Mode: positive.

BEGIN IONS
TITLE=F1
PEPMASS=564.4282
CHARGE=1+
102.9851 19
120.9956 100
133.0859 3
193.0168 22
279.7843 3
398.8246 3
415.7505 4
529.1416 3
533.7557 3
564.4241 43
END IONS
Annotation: Not annotated. tR 8.4 min.

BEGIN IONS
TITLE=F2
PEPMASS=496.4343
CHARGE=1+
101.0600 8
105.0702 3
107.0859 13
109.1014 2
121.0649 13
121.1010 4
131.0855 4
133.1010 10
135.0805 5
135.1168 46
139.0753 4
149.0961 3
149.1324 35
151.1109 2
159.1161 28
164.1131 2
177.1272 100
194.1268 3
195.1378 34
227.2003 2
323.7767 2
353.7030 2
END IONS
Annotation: Fragments with one fitting formula: 159.1161 C12H15+, 149.1324 C11H17+, 135.1168 C10H15+, 133.1010 C10H13+, 121.0649 C8H9O+, 107.0859 C8H11+, 101.0600 C5H9O2+. tR 8.4 min.

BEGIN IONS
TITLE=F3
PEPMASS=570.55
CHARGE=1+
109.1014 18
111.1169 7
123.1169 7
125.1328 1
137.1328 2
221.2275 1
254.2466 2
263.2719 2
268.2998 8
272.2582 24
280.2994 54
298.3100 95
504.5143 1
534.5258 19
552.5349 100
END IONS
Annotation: Fragments with one fitting formula: 123.1169 C9H15+, 111.1169 C8H15+, 109.1014 C8H13+. tR 8.7 min.

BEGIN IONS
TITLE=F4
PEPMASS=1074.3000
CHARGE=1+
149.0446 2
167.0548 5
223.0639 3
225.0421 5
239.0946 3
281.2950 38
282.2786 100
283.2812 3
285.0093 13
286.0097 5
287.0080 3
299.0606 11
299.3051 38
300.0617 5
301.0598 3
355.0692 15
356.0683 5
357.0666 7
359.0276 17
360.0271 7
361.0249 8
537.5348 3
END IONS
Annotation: Reads as siloxane background ion. This scan alone may not settle the call. tR 9.2 min.

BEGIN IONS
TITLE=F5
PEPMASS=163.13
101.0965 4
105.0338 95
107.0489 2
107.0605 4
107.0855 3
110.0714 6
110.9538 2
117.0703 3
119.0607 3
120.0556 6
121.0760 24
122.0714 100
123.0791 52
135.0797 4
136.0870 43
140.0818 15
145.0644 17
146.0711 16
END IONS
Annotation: Unknown. tR 9.3 min.

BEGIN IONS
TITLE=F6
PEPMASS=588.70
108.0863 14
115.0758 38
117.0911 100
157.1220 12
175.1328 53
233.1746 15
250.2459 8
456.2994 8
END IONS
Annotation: Fragments with one fitting formula: 117.0911 C6H13O2+, 115.0758 C6H11O2+. tR 9.8 min.

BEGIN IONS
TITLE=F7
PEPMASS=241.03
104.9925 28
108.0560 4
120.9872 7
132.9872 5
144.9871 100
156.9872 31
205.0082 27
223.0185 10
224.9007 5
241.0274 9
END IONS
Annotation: No confident match or formula. tR 10.3 min.

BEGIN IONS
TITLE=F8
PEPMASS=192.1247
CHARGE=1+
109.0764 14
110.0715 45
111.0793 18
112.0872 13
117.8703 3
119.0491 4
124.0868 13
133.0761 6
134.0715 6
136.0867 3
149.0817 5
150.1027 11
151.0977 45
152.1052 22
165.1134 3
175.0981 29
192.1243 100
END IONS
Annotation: Fragments with one fitting formula: 165.1134 C8H13N4+, 151.0977 C7H11N4+, 136.0867 C7H10N3+, 133.0761 C8H9N2+, 124.0868 C6H10N3+, 109.0764 C6H9N2+. tR 10.9 min.

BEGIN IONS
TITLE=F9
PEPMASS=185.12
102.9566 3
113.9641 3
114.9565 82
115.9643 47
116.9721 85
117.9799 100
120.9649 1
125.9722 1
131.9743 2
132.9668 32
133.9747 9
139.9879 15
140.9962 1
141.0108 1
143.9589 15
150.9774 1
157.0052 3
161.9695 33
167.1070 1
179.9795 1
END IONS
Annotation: Reads as inorganic or metal-containing ion. tR 10.9 min.

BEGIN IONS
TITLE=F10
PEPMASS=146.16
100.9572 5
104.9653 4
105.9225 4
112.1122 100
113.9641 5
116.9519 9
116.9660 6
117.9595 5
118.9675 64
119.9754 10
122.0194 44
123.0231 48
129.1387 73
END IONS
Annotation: No confident match or formula. tR 11.9 min.

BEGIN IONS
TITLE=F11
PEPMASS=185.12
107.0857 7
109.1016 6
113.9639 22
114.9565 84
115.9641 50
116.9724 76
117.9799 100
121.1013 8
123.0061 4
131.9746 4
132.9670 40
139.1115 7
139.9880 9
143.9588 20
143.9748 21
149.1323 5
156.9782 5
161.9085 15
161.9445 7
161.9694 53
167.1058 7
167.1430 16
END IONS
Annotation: Reads as inorganic or metal-containing ion. tR 12.0 min.

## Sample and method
The study covers: Homo sapiens, Felis catus
Instrument: qExactive
This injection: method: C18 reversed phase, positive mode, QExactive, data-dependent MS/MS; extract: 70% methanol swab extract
Dataset: Fermentation Festival Samples GNPS
Repository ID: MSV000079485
